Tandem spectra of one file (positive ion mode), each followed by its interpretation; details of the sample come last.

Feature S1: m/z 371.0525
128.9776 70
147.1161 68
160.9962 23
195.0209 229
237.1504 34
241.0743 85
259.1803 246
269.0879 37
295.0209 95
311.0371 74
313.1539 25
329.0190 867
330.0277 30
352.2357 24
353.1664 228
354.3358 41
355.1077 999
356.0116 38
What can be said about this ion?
Likely metal adduct ion. This scan alone may not settle the call. RT = 2384 s

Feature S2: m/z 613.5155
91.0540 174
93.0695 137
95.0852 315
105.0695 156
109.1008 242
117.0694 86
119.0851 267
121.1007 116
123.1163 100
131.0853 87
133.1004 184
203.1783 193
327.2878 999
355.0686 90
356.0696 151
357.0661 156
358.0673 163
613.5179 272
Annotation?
Best ion formula, uncertain: C40H69O4+. RT = 2431 s.
Peaks: 613.5179 C40H69O4+ (precursor) | 327.2878 C20H39O3+ | 203.1783 C15H23+ | 133.1004 C10H13+ | 131.0853 C10H11+ | 123.1163 C9H15+ | 121.1007 C9H13+ | 119.0851 C9H11+ | 117.0694 C9H9+ | 109.1008 C8H13+ | 105.0695 C8H9+ | 95.0852 C7H11+ | 93.0695 C7H9+ | 91.0540 C7H7+

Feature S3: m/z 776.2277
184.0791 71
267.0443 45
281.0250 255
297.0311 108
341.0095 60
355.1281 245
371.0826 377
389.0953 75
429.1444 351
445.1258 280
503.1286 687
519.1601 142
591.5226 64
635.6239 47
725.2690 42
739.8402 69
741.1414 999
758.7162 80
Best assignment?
Likely siloxane background ion. This scan alone may not settle the call. RT = 2398 s

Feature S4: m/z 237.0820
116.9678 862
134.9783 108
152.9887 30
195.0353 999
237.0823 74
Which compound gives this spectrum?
Likely calcium adduct ion: CaC8H21O3S+. RT = 2437 s

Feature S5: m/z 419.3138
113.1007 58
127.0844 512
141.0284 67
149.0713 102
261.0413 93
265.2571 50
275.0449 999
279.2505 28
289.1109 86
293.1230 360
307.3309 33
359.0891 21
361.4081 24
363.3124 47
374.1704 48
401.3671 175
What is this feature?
Composition C26H43O4+; not identified further. This scan alone may not settle the call. Much of the strong signal is not assigned to this ion. RT = 2426 s

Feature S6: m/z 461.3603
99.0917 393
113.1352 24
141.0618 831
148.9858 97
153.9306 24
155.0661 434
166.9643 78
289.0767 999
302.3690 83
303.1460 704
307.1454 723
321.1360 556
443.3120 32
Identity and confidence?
Best ion formula, uncertain: C29H49O4+. This ion alone may not settle the call. Much of the strong signal is not assigned to this ion. RT = 2466 s

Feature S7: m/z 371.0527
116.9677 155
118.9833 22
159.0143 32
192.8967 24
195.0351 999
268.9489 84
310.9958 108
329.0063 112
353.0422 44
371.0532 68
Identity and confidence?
Likely metal adduct ion. RT = 2448 s

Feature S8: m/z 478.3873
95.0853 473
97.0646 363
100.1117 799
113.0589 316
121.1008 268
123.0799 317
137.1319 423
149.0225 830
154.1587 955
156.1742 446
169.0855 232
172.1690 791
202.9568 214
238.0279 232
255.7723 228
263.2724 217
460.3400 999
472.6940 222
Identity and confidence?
Small ions: 172.1690 C10H22NO+, 156.1742 C10H22N+, 154.1587 C10H20N+, 137.1319 C10H17+, 123.0799 C8H11O+, 121.1008 C9H13+, 100.1117 C6H14N+, 97.0646 C6H9O+, 95.0853 C7H11+. RT = 2410 s

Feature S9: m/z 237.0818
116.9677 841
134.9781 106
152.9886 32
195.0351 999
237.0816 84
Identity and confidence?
Likely calcium adduct ion: CaC8H21O3S+. RT = 2496 s

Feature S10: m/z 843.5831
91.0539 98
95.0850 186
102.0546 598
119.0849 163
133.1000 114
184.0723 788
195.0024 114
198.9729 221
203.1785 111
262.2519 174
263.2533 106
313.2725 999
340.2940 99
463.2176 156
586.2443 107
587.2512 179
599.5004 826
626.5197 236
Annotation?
Small ions: 133.1000 C10H13+, 119.0849 C9H11+, 102.0546 C4H8NO2+, 95.0850 C7H11+, 91.0539 C7H7+. RT = 2388 s

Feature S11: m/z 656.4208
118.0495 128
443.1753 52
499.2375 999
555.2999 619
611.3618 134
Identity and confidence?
Small ions: 118.0495 C4H8NO3+. Tentative formulas, best first: C31H62NO13+ (100% of fragment height). RT = 2488 s

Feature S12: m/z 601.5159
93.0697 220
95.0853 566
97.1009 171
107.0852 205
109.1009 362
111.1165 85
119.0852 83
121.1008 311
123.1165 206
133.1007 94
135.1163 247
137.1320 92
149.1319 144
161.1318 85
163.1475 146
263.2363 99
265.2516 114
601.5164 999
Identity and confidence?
Likely formula C39H70O5 ([M+H-H2O]+, ion C39H69O4+). RT = 2456 s.
Peaks: 601.5164 C39H69O4+ (precursor) | 265.2516 C18H33O+ | 263.2363 C18H31O+ | 163.1475 C12H19+ | 161.1318 C12H17+ | 149.1319 C11H17+ | 137.1320 C10H17+ | 135.1163 C10H15+ | 133.1007 C10H13+ | 123.1165 C9H15+ | 121.1008 C9H13+ | 119.0852 C9H11+ | 111.1165 C8H15+ | 109.1009 C8H13+ | 107.0852 C8H11+ | 97.1009 C7H13+ | 95.0853 C7H11+ | 93.0697 C7H9+

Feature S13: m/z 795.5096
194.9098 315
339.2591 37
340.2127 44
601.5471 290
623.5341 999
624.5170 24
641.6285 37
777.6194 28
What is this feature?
Best ion formula, uncertain: C44H76O10P+. This scan alone may not settle the call. RT = 2404 s

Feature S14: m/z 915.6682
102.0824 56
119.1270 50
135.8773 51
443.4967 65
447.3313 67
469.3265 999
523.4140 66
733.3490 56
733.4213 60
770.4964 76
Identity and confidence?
Best ion formula, uncertain: C56H92NaO8+. This scan alone may not settle the call. RT = 2393 s.
Peaks: 523.4140 C35H55O3+ | 469.3265 C28H46NaO4+ | 447.3313 C24H47O7+

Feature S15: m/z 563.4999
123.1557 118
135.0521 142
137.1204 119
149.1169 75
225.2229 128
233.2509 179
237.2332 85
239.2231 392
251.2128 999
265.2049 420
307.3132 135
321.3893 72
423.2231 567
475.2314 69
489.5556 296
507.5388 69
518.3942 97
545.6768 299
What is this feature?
Composition C36H67O4+; not identified further. This scan alone may not settle the call. Much of the strong signal is not assigned to this ion. RT = 2415 s

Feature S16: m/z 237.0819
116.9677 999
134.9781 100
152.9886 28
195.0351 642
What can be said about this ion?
Likely calcium adduct ion: CaC8H21O3S+. RT = 2376 s

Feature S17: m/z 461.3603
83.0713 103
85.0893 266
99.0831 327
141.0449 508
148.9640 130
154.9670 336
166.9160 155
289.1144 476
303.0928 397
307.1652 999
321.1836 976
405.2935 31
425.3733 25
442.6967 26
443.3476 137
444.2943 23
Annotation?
Composition C29H49O4+; not identified further. This scan alone may not settle the call. Much of the strong signal is not assigned to this ion. RT = 2400 s

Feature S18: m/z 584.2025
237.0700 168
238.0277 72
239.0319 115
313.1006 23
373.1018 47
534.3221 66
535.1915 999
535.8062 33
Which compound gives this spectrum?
Tentative formulas, best first: C29H34N3O8S+ (86% of fragment height). RT = 2469 s

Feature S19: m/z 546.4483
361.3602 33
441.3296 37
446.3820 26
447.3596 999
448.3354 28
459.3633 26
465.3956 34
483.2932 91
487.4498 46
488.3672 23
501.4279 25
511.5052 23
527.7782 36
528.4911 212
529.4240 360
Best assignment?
Best ion formula, uncertain: C34H60NO4+. RT = 2483 s.
Peaks: 529.4240 C34H57O4+ (NH3 lost) | 487.4498 C33H59O2+ (CHNO2 lost) | 447.3596 C32H47O+ (C2H13NO3 lost)

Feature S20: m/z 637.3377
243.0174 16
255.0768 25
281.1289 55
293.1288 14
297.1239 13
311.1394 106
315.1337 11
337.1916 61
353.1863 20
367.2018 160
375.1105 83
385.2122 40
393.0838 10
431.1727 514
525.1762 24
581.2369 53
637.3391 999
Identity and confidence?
Tentative formulas, best first: C34H55O7P2+ (88% of fragment height). RT = 2380 s

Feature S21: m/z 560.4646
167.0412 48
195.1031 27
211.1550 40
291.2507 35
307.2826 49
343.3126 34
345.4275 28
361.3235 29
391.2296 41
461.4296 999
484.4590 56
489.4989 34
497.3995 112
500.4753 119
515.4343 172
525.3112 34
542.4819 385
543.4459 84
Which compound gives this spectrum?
Best ion formula, uncertain: C35H62NO4+. This scan alone may not settle the call. Much of the strong signal is not assigned to this ion. RT = 2475 s

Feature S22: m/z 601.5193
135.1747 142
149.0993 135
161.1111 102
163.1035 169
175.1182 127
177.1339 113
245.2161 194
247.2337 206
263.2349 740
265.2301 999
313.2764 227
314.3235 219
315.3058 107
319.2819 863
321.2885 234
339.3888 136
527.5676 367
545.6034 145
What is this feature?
Best ion formula, uncertain: C39H69O4+. This scan alone may not settle the call. RT = 2392 s

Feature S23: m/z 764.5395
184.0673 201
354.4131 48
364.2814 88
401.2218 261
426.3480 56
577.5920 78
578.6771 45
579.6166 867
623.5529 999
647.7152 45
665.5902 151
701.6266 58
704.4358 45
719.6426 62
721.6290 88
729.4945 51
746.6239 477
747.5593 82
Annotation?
Best ion formula, uncertain: C40H79NO10P+. RT = 2406 s

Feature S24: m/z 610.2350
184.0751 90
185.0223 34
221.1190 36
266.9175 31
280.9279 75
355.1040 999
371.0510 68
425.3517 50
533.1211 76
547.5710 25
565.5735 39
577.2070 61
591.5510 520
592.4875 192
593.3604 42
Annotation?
Likely siloxane background ion. This scan alone may not settle the call. RT = 2473 s

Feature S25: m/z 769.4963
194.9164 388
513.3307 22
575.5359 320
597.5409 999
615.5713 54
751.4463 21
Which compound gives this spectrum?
Best ion formula, uncertain: C42H74O10P+. RT = 2369 s

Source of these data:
Organism or sample type: Mus musculus
MS platform: LTQ Orbitrap Velos Pro
Preparation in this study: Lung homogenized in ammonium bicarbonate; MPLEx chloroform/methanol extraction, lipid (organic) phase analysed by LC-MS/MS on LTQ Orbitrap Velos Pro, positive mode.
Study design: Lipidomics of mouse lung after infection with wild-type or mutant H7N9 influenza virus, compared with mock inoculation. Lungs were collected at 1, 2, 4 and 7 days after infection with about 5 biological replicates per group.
Material: lung
Method: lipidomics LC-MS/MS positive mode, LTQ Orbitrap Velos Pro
Time: 7 days
Project: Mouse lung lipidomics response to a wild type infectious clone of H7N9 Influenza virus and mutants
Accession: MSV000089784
